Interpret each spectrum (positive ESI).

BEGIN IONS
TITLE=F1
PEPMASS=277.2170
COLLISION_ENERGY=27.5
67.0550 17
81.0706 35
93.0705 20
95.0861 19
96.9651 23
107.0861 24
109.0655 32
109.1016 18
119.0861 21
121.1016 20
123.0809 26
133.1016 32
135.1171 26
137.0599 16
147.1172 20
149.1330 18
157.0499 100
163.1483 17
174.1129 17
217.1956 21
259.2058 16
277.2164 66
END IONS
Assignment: Fragment formulas: 133.1016 C10H13+, 109.0655 C7H9O+, 81.0706 C6H9+. Ion formula C18H29O2+; adduct and structure open. Retention time: 1975 s.

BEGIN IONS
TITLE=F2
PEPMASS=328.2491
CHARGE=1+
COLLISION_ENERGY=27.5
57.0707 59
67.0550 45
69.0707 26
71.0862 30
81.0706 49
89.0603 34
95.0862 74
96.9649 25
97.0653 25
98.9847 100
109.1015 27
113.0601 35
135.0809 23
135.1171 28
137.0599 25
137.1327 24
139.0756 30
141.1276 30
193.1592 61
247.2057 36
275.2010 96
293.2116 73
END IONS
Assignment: Fragment formulas: 293.2116 C18H29O3+, 275.2010 C18H27O2+, 95.0862 C7H11+. Likely formula C18H30O4 ([M+NH4]+, ion C18H34NO4+). Retention time: 1977 s.

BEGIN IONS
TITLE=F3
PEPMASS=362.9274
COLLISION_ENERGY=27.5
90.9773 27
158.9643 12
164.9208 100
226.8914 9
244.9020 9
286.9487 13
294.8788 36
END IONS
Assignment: Likely inorganic or metal-containing ion. The spectrum may be mixed. Retention time: 1978 s.

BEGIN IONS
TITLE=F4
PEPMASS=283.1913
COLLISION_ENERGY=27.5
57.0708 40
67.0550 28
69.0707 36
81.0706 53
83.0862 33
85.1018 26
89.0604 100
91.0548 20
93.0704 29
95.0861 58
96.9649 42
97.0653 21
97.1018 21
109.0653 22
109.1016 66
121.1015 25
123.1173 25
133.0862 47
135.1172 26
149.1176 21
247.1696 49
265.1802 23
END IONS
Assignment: Likely formula C16H26O4 ([M+H]+, ion C16H27O4+). The spectrum may be mixed. Retention time: 1978 s.

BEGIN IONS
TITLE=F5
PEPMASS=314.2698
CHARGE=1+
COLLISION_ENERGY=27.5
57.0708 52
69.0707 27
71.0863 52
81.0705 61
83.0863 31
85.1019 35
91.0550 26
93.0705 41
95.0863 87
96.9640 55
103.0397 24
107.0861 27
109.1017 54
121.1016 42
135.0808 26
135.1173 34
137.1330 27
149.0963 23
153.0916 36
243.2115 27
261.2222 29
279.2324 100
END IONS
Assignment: Likely formula C18H32O3 ([M+NH4]+, ion C18H36NO3+). Retention time: 1979 s.

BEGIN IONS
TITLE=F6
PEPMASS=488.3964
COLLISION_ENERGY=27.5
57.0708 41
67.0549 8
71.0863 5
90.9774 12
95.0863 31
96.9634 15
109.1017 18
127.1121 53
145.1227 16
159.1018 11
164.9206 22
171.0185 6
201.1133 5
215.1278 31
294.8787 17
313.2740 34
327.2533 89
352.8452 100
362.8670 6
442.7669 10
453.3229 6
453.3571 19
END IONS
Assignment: Main product ions: 127.1121 C8H15O+, 95.0863 C7H11+, 57.0708 C4H9+. Ion formula C27H54NO6+; adduct and structure open. Retention time: 1979 s.

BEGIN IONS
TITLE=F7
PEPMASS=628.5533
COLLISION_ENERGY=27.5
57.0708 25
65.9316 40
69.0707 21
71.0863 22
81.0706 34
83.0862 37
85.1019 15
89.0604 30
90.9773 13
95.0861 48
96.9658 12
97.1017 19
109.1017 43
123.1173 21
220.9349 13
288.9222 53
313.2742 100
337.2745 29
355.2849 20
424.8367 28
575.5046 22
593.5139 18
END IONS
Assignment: Peaks explained: 313.2742 C19H37O3+, 109.1017 C8H13+, 95.0861 C7H11+. Tentative composition C37H74NO6+. Retention time: 1980 s.

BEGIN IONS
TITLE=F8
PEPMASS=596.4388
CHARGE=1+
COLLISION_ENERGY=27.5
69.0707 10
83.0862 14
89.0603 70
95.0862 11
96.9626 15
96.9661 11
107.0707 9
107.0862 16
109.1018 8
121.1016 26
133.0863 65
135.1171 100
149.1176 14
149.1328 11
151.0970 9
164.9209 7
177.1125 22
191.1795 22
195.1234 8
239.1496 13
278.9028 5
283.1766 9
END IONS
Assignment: Tentative composition C30H62NO10+. Retention time: 1980 s.

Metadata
Source: Homo sapiens
Mass spectrometer: Thermo Q Exactive Orbitrap
Preparation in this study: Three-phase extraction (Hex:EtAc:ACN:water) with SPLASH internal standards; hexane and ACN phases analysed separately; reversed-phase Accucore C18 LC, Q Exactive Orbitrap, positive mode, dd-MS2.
Extract: hexane phase (neutral lipids)
Material: adipose tissue
Clinical group: healthy
This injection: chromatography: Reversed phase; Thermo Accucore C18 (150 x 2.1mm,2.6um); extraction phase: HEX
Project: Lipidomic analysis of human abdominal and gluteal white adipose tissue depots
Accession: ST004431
